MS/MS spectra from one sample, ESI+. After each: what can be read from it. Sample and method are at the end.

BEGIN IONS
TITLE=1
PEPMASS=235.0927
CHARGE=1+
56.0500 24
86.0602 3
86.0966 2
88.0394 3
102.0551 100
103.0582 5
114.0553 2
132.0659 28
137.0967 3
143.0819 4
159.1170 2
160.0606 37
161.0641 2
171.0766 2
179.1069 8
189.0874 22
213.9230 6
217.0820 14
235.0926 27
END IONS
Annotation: [M+H]+ of C8H14N2O6, probably Ethylenediaminetriacetic acid, O=C(O)CNCCN(CC(=O)O)CC(=O)O. Likely class: Carboxylic acids and derivatives. Confidence 0.70. Retention 3.5 min.
Peak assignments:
56.0500: C3H6N+
102.0551: C4H8NO2+
132.0659: C5H10NO3+
143.0819: C6H11N2O2+ (C2H4O4 lost)
160.0606: C6H10NO4+ (C2H5NO2 lost)
189.0874: C7H13N2O4+ (CH2O2 lost)
217.0820: C8H13N2O5+ (H2O lost)
235.0926: C8H15N2O6+ precursor
Candidates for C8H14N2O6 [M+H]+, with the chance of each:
Ethylenediaminetriacetic acid, O=C(O)CNCCN(CC(=O)O)CC(=O)O: 0.70
other: 0.30

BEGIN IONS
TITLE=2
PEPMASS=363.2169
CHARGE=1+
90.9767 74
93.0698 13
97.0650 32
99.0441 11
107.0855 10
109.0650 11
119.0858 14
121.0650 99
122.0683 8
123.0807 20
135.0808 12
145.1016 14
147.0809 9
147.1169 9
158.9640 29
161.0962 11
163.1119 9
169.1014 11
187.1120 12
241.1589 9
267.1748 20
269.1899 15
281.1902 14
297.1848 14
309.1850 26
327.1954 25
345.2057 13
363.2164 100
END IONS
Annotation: Tentatively Hydrocortisone, CC12CCC(=O)C=C1CCC1C2C(O)CC2(C)C1CCC2(O)C(=O)CO (C21H30O5, [M+H]+). Confidence 0.61. Retention 3.4 min.
Peak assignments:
93.0698: C7H9+
97.0650: C6H9O+
99.0441: C5H7O2+
107.0855: C8H11+
109.0650: C7H9O+
119.0858: C9H11+
121.0650: C8H9O+
123.0807: C8H11O+
135.0808: C9H11O+
145.1016: C11H13+
147.0809: C10H11O+
147.1169: C11H15+
161.0962: C11H13O+
163.1119: C11H15O+
169.1014: C13H13+
187.1120: C13H15O+
241.1589: C17H21O+
267.1748: C19H23O+ (C2H8O4 lost)
269.1899: C19H25O+ (C2H6O4 lost)
281.1902: C20H25O+ (CH6O4 lost)
297.1848: C20H25O2+ (CH6O3 lost)
309.1850: C21H25O2+ (3 H2O lost)
327.1954: C21H27O3+ (2 H2O lost)
345.2057: C21H29O4+ (H2O lost)
363.2164: C21H31O5+ precursor
Candidates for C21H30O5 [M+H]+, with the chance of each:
Hydrocortisone, CC12CCC(=O)C=C1CCC1C2C(O)CC2(C)C1CCC2(O)C(=O)CO: 0.61
CC12CCC(=O)C=C1CCC1(O)C2CCC2(C)C1CCC2(O)C(=O)CO: 0.05
18-hydroxycorticosterone, CC12CCC(=O)C=C1CCC1C2C(O)CC2(CO)C(C(=O)CO)CCC12: 0.05
CC12CCC(=O)C=C1CCC1C2C(O)CC2(C)C1CCC21OC1(O)CO: 0.03
CC12CCC(=O)C=C1CCC1C3CCC(O)(C(=O)CO)C3(C)CCC12O: 0.03
other: 0.23

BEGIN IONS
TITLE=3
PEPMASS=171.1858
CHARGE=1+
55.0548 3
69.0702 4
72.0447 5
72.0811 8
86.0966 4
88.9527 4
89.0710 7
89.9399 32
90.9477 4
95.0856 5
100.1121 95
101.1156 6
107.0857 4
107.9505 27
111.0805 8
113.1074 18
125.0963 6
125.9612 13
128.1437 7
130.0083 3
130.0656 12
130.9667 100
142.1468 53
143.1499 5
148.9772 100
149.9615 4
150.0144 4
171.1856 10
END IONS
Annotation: Composition C10H23N2+; not identified further. A better scan would help confirm this. Much of the strong signal is not assigned to this ion. Retention 3.4 min.

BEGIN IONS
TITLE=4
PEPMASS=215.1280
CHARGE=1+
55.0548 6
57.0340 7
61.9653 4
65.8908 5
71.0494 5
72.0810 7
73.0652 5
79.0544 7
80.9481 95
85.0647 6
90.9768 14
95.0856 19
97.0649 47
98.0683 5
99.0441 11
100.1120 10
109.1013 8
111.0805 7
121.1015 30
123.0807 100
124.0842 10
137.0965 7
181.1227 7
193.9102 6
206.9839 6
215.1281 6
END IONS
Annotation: Likely formula C11H18O4 ([M+H]+, ion C11H19O4+). Confidence 0.82. Retention 3.5 min.
Peak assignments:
55.0548: C4H7+
57.0340: C3H5O+
71.0494: C4H7O+
73.0652: C4H9O+
79.0544: C6H7+
85.0647: C5H9O+
95.0856: C7H11+
97.0649: C6H9O+
99.0441: C5H7O2+
109.1013: C8H13+
111.0805: C7H11O+
121.1015: C9H13+ (C2H6O4 lost)
123.0807: C8H11O+ (C3H8O3 lost)
137.0965: C9H13O+ (C2H6O3 lost)
215.1281: C11H19O4+ precursor
Candidates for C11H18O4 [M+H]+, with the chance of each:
COC1OC2(C)CC3CCCCC31OO2: 0.13
other: 0.87

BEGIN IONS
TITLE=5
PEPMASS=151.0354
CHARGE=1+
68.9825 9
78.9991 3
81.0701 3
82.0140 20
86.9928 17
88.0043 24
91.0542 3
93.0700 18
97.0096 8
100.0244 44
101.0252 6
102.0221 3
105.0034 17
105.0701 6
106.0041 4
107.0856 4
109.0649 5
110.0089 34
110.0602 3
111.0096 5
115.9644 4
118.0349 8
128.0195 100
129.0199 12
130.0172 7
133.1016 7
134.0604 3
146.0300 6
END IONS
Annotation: Reads as magnesium adduct ion (MgC5H7N2O2+). Confidence 0.79. Retention 3.5 min.

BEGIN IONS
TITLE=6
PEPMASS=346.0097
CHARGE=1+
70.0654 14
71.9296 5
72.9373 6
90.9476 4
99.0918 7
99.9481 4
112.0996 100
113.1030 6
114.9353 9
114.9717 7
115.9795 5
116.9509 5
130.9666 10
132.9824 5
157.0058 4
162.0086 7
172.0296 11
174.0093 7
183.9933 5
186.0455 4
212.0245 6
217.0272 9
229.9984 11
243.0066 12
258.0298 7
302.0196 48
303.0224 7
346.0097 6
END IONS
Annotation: Neutral losses: CO2 to 302.0196. By mass alone: 99.0918 C5H11N2+, 70.0654 C4H8N+. Formula: undetermined. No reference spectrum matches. Retention 3.5 min.

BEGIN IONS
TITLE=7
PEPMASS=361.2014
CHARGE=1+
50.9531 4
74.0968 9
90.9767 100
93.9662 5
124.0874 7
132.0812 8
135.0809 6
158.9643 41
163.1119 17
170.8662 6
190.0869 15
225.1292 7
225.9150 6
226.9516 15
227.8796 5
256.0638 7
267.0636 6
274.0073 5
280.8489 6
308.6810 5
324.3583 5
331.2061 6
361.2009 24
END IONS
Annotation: Composition C21H29O5+; not identified further. A better scan would help confirm this. Much of the strong signal is not assigned to this ion. Retention 3.5 min.

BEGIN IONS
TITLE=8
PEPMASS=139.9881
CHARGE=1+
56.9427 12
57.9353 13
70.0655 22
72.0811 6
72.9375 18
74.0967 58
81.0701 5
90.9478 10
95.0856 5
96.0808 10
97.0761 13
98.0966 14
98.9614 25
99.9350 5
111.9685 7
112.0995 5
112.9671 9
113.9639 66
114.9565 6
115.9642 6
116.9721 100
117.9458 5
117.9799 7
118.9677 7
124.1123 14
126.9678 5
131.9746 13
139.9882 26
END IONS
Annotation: Likely inorganic or metal-containing ion. Confidence 0.80. Retention 3.4 min.

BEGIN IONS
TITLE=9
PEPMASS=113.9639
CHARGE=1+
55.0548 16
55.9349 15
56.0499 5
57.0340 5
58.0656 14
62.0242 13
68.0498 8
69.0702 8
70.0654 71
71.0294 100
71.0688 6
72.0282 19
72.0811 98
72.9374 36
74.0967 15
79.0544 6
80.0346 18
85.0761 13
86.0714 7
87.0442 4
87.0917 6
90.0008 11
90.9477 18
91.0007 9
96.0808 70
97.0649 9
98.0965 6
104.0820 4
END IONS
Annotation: Reads as iron adduct ion (FeC2H4NO+). A better scan would help confirm this. Confidence 0.95. Retention 3.5 min.

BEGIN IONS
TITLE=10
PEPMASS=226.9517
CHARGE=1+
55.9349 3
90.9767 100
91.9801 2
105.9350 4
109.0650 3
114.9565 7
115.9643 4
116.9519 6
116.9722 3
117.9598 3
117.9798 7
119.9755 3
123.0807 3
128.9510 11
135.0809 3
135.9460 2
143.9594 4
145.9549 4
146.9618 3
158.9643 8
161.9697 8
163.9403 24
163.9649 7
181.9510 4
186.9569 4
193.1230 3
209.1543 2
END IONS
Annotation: Likely inorganic or metal-containing ion. Confidence 0.80. Retention 3.4 min.

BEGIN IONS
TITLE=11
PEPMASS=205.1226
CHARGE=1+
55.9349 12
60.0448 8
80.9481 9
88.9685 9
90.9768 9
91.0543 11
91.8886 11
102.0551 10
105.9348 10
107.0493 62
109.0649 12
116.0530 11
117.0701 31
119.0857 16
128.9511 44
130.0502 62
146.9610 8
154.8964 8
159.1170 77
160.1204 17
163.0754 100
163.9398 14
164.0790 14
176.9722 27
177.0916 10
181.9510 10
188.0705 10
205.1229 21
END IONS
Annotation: Best ion formula, uncertain: C13H17O2+. Confidence 0.81. Retention 3.4 min.
Peak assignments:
91.0543: C7H7+
107.0493: C7H7O+ (C6H10O lost)
109.0649: C7H9O+ (C6H8O lost)
117.0701: C9H9+ (C4H8O2 lost)
119.0857: C9H11+ (C4H6O2 lost)
159.1170: C12H15+ (CH2O2 lost)
163.0754: C10H11O2+ (C3H6 lost)
177.0916: C11H13O2+ (C2H4 lost)
205.1229: C13H17O2+ precursor
Candidates, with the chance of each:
2-Hydroxyibuprofen, CC(C(=O)O)c1ccc(CC(C)(C)O)cc1 as [M+H-H2O]+: 0.49
2-[4-(2-methylprop-2-enyl)phenyl]propanoic acid, C=C(C)Cc1ccc(C(C)C(=O)O)cc1 as [M+H]+: 0.08
2-(4-but-2-enylphenyl)propanoic acid, CC=CCc1ccc(C(C)C(=O)O)cc1 as [M+H]+: 0.05
other: 0.38

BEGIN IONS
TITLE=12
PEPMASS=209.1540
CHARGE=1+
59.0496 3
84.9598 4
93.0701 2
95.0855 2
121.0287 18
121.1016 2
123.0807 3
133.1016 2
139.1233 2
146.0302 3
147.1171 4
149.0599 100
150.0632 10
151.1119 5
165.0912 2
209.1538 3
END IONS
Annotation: Best ion formula, uncertain: C13H21O2+. Much of the strong signal is not assigned to this ion. Retention 3.6 min.

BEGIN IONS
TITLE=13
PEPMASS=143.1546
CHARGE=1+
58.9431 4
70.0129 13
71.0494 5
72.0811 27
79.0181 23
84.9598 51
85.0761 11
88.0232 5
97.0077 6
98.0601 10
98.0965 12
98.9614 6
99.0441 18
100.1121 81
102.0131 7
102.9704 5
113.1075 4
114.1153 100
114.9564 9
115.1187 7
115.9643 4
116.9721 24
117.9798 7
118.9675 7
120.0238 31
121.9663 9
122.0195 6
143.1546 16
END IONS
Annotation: Likely formula C8H18N2 ([M+H]+, ion C8H19N2+). Confidence 0.85. Retention 3.4 min.
Peak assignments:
72.0811: C4H10N+ (C4H9N lost)
85.0761: C4H9N2+ (C4H10 lost)
98.0965: C6H12N+ (C2H7N lost)
100.1121: C6H14N+ (C2H5N lost)
143.1546: C8H19N2+ precursor

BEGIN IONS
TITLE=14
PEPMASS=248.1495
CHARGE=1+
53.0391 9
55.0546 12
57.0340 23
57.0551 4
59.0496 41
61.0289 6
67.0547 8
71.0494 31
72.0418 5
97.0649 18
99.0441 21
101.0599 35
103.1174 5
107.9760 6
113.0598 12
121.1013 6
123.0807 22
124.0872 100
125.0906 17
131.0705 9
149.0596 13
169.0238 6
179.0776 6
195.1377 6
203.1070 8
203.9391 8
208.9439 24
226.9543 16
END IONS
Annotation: Best ion formula, uncertain: C11H22NO5+. A better scan would help confirm this. Confidence 0.73. Retention 3.6 min.
Peak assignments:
53.0391: C4H5+
55.0546: C4H7+
57.0340: C3H5O+
59.0496: C3H7O+
61.0289: C2H5O2+
67.0547: C5H7+
71.0494: C4H7O+
97.0649: C6H9O+
99.0441: C5H7O2+
101.0599: C5H9O2+
113.0598: C6H9O2+
121.1013: C9H13+
123.0807: C8H11O+
131.0705: C6H11O3+
149.0596: C9H9O2+ (C2H13NO3 lost)

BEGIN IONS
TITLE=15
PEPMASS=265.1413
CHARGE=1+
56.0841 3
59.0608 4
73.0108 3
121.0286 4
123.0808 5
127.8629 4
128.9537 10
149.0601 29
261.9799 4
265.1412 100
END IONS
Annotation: Best ion formula, uncertain: C13H22NaO4+. This ion alone may not settle the call. Retention 3.6 min.

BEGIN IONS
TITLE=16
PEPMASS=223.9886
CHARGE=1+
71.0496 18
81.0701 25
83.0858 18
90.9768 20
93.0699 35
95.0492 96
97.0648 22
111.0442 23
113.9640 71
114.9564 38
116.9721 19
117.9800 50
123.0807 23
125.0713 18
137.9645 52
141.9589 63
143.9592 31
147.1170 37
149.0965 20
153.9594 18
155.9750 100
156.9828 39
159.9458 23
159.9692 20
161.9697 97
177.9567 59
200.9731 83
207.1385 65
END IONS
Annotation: Likely inorganic or metal-containing ion. A better scan would help confirm this. Confidence 0.78. Retention 3.5 min.

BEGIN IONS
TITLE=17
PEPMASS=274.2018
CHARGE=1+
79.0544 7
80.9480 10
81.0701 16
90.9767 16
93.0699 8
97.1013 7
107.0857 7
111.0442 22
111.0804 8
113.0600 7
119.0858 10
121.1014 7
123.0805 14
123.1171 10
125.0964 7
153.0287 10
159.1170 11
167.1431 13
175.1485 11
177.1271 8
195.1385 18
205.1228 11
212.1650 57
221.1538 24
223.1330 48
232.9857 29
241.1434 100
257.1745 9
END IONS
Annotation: Best ion formula, uncertain: C14H28NO4+. Much of the strong signal is not assigned to this ion. Retention 3.5 min.

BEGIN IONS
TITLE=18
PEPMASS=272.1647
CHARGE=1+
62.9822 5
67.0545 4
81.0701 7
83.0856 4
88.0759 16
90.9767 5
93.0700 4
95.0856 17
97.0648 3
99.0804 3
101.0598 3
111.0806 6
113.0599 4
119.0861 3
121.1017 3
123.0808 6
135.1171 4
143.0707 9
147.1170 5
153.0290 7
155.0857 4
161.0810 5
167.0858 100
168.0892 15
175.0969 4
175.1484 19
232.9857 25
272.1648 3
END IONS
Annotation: Likely formula C17H21NO2 ([M+H]+, ion C17H22NO2+). Likely class: Benzene and substituted derivatives. Confidence 0.82. Retention 3.6 min.
Peak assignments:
81.0701: C6H9+
88.0759: C4H10NO+
93.0700: C7H9+
95.0856: C7H11+
111.0806: C7H11O+
123.0808: C8H11O+
135.1171: C10H15+
147.1170: C11H15+
167.0858: C13H11+
175.1484: C13H19+ (C4H3NO2 lost)
272.1648: C17H22NO2+ precursor
Candidates, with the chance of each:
Diphenhydramine-N-oxide, C[N+](C)([O-])CCOC(c1ccccc1)c1ccccc1 as [M+H]+: 0.21
(4-phenylphenyl)methyl butanoate, CCCC(=O)OCc1ccc(-c2ccccc2)cc1 as [M+NH4]+: 0.17
other: 0.62

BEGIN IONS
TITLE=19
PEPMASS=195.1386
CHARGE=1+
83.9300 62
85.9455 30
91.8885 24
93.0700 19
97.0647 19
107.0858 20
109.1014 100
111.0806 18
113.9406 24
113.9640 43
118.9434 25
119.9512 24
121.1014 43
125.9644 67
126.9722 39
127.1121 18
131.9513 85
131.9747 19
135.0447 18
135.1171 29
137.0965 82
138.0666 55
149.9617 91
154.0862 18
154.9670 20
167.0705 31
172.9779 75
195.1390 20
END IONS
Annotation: Best ion formula, uncertain: C12H19O2+. Much of the strong signal is not assigned to this ion. Retention 3.5 min.

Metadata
Species: Homo sapiens
Acquired on: Q Exactive
Study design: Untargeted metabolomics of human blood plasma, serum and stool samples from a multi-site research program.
Dataset: U19 BEAM-Wake Forest Metabolomic Samples
Repository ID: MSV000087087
